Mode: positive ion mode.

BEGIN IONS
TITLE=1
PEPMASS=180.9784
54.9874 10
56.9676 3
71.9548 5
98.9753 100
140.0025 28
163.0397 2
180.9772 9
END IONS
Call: Reads as inorganic or metal-containing ion. Eluted at 7.6 min.

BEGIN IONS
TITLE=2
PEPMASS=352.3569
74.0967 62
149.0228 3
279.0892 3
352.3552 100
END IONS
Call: Fragments with one fitting formula: 74.0967 C4H12N+. Formula candidates: C23H46NO+ (57% of fragment height). The first would be C23H45NO as [M+H]+. Eluted at 7.8 min.

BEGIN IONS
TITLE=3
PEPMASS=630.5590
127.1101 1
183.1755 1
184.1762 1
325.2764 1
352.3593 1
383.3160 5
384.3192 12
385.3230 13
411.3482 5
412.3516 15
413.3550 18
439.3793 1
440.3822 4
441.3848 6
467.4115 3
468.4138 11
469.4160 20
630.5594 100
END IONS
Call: Ion formula probably C37H74NO6+. The selected precursor is its M+2 isotope peak. Eluted at 8.3 min.

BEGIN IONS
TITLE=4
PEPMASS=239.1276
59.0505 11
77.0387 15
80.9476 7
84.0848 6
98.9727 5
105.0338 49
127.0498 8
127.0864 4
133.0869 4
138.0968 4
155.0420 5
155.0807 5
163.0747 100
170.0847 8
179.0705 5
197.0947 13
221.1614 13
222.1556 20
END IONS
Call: C13H19O4+; most likely C13H18O4 as [M+H]+. No structure assigned. A better scan would help confirm this. Eluted at 8.4 min.
Assigned peaks: 179.0705 = C10H11O3+ (C3H8O lost); 163.0747 = C10H11O2+ (C3H8O2 lost); 133.0869 = C6H13O3+ (C7H6O lost); 105.0338 = C7H5O+ (C6H14O3 lost); 77.0387 = C6H5+ (C7H14O4 lost)

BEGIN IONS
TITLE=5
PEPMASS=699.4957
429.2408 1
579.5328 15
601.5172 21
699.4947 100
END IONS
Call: C37H73NaO8P+; most likely C37H73O8P as [M+Na]+. No structure assigned. Class: Glycerophospholipids. Eluted at 8.8 min.
Assigned peaks: 699.4947 = C37H73NaO8P+ precursor; 601.5172 = C37H70NaO4+ (H3PO4 lost); 579.5328 = C35H72NaO4+ (C2HO4P lost)

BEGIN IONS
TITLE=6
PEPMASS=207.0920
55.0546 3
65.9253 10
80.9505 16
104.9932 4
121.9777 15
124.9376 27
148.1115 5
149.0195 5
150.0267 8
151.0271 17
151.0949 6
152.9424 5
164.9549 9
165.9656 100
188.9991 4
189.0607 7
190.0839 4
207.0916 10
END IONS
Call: Reads as calcium adduct ion (CaC8H18NONa+). Eluted at 8.8 min.

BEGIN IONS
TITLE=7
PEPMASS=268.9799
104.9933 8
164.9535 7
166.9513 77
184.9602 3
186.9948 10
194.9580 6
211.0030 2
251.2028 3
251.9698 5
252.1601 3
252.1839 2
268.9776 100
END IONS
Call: Reads as inorganic or metal-containing ion. Eluted at 8.9 min.

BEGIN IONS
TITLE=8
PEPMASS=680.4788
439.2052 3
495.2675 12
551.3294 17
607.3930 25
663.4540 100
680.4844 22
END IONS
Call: Likely Tris(2,4-di-tert-butylphenyl)phosphate, CC(C)(C)c1ccc(OP(=O)(Oc2ccc(C(C)(C)C)cc2C(C)(C)C)Oc2ccc(C(C)(C)C)cc2C(C)(C)C)c(C(C)(C)C)c1 (C42H63O4P, [M+NH4]+). Eluted at 9.2 min.
Possible structures for C42H63O4P [M+NH4]+ (probability): Tris(2,4-di-tert-butylphenyl)phosphate, CC(C)(C)c1ccc(OP(=O)(Oc2ccc(C(C)(C)C)cc2C(C)(C)C)Oc2ccc(C(C)(C)C)cc2C(C)(C)C)c(C(C)(C)C)c1 (0.73); tris(3,5-ditert-butylphenyl) phosphate, CC(C)(C)c1cc(OP(=O)(Oc2cc(C(C)(C)C)cc(C(C)(C)C)c2)Oc2cc(C(C)(C)C)cc(C(C)(C)C)c2)cc(C(C)(C)C)c1 (0.04); not listed (0.23)
Assigned peaks: 680.4844 = C42H67NO4P+ precursor; 663.4540 = C42H64O4P+ (NH3 lost); 607.3930 = C38H56O4P+ (C4H11N lost); 551.3294 = C34H48O4P+ (C8H19N lost); 495.2675 = C30H40O4P+ (C12H27N lost)

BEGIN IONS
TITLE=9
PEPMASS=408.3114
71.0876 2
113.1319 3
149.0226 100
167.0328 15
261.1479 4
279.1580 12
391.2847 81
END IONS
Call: C24H42NO4+; most likely C24H38O4 as [M+NH4]+. No structure assigned. Class: Benzene and substituted derivatives. Eluted at 9.3 min.
Possible structures for C24H38O4 [M+NH4]+ (probability): Bis(2-ethylhexyl) terephthalate, CCCCC(CC)COC(=O)c1ccc(C(=O)OCC(CC)CCCC)cc1 (0.30); bis(2-ethylhexyl) benzene-1,3-dicarboxylate, CCCCC(CC)COC(=O)c1cccc(C(=O)OCC(CC)CCCC)c1 (0.09); dioctyl benzene-1,4-dicarboxylate, CCCCCCCCOC(=O)c1ccc(C(=O)OCCCCCCCC)cc1 (0.06); bis(6-methylheptyl) benzene-1,3-dicarboxylate, CC(C)CCCCCOC(=O)c1cccc(C(=O)OCCCCCC(C)C)c1 (0.04); dioctyl benzene-1,3-dicarboxylate, CCCCCCCCOC(=O)c1cccc(C(=O)OCCCCCCCC)c1 (0.04); not listed (0.47)
Assigned peaks: 391.2847 = C24H39O4+ (NH3 lost); 279.1580 = C16H23O4+ (C8H19N lost); 167.0328 = C8H7O4+; 149.0226 = C8H5O3+

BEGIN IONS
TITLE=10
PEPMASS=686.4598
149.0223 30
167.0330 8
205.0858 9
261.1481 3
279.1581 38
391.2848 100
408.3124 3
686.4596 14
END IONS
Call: Ion formula probably C40H64NO8+. Another ion of the same compound would help confirm this. Eluted at 9.3 min.
Assigned peaks: 686.4596 = C40H64NO8+ precursor; 391.2848 = C24H39O4+; 279.1581 = C16H23O4+; 205.0858 = C12H13O3+; 167.0330 = C8H7O4+; 149.0223 = C8H5O3+

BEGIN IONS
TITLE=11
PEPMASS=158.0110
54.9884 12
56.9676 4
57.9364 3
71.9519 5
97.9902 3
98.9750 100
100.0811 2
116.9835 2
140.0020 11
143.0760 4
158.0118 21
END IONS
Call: Reads as inorganic or metal-containing ion. Eluted at 9.5 min.

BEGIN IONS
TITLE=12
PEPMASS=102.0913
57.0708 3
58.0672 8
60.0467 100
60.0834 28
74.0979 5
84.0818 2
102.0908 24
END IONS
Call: Ion formula probably C5H12NO+. Much of the strong signal is not assigned to this ion. Eluted at 9.5 min.

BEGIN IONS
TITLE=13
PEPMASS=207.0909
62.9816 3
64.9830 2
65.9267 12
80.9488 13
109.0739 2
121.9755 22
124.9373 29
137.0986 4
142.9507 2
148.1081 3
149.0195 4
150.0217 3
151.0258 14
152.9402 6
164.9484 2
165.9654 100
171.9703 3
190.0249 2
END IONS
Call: Reads as calcium adduct ion (CaC8H18NONa+). Eluted at 9.8 min.

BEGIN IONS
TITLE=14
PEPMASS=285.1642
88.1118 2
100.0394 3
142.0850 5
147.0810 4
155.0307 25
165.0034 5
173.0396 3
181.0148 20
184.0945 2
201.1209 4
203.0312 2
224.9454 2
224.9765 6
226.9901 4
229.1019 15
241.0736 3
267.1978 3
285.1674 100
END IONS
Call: Losses from the precursor: C4H8 to 229.1019. Fragments with one fitting formula: 100.0394 C4H6NO2+, 88.1118 C5H14N+. Eluted at 9.8 min.

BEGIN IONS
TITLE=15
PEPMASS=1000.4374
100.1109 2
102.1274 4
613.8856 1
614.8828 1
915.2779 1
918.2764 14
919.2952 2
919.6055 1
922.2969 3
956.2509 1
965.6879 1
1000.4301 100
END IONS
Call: Fragments with one fitting formula: 102.1274 C6H16N+, 100.1109 C6H14N+. Eluted at 10.5 min.

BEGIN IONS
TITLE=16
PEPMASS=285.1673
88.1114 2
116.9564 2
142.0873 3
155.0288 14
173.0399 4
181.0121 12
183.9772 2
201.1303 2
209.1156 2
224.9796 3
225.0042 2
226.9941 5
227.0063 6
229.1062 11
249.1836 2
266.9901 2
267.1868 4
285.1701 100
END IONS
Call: Fragments with one fitting formula: 88.1114 C5H14N+. Eluted at 10.7 min.

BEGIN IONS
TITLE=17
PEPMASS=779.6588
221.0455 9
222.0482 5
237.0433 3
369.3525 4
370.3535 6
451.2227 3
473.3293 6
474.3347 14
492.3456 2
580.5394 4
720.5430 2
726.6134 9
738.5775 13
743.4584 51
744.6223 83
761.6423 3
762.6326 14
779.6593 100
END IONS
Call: Losses from the precursor: NH3 to 762.6326, H2O + NH3 to 744.6223. Eluted at 11.2 min.

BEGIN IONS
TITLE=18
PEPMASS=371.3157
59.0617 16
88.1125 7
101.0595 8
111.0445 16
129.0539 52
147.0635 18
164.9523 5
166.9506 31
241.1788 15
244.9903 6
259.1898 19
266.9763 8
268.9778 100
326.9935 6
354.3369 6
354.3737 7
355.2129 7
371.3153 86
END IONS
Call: Ion formula probably C22H43O4+. This spectrum alone may not be enough to confirm it. Eluted at 11.4 min.

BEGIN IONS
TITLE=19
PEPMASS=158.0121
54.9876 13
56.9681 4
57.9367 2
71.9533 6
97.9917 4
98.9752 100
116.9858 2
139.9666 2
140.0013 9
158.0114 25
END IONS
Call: Reads as inorganic or metal-containing ion. Eluted at 11.6 min.

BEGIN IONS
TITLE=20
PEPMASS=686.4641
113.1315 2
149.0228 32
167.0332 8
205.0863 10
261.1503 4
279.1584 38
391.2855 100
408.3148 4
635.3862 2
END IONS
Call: Ion formula probably C40H64NO8+. Another ion of the same compound would help confirm this. Eluted at 11.8 min.
Assigned peaks: 391.2855 = C24H39O4+; 279.1584 = C16H23O4+; 205.0863 = C12H13O3+; 167.0332 = C8H7O4+; 149.0228 = C8H5O3+

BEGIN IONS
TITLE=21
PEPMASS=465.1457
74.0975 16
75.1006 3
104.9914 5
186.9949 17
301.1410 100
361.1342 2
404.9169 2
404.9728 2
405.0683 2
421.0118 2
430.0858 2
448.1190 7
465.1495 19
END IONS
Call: Fragments with one fitting formula: 74.0975 C4H12N+. Formula candidates: C25H25N2O5S+ (55% of fragment height); C16H30KN2O11+ (57% of fragment height). Eluted at 11.8 min.

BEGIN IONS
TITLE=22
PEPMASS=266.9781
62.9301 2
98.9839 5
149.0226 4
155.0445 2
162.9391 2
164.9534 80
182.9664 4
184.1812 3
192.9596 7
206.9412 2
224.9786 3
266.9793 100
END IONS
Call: Reads as inorganic or metal-containing ion. Eluted at 11.8 min.

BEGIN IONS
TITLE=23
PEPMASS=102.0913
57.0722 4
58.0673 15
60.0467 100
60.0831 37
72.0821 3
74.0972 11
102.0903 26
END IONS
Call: Ion formula probably C5H12NO+. Eluted at 12.1 min.

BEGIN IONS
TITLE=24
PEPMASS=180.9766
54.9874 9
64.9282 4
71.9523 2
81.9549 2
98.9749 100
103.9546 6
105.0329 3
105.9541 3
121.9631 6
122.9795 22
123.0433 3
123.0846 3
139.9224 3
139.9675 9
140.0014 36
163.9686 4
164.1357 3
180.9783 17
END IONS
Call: Reads as inorganic or metal-containing ion. Eluted at 12.3 min.

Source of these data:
Sample origin: Mus musculus
Strain: C57BL/6
Run type: standard
Material: lipid standards
Dataset: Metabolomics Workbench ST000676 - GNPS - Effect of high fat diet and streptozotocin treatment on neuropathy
